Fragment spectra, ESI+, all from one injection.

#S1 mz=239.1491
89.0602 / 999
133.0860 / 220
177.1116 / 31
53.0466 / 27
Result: Tentatively pentaethylene glycol, OCCOCCOCCOCCOCCO (C10H22O6, [M+H]+). Estimated probability 0.58. RT 106 s.
Assigned peaks: 133.0860 C6H13O3+; 89.0602 C4H9O2+
Possible structures for C10H22O6 [M+H]+ (probability): pentaethylene glycol, OCCOCCOCCOCCOCCO, p=58%; something else, p=42%

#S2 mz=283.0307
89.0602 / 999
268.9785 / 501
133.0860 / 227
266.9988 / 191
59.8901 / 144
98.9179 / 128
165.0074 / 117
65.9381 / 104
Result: Likely inorganic or metal-containing ion. A better scan would help confirm this. Estimated probability 0.78. RT 114 s.

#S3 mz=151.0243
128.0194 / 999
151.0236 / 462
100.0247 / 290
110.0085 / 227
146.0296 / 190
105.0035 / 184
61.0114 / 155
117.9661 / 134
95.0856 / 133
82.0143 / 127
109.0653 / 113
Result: Unassigned. RT 103 s.

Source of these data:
MS platform: Q Exactive HF
Preparation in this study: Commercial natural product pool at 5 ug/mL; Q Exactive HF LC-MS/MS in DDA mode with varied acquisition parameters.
Sample metadata: method: DDA, NCE 30; dose: 5 ug/mL; material: commercial natural products pool
Dataset: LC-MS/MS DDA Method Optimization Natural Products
Tags: Natural compounds, Parameters, DDA
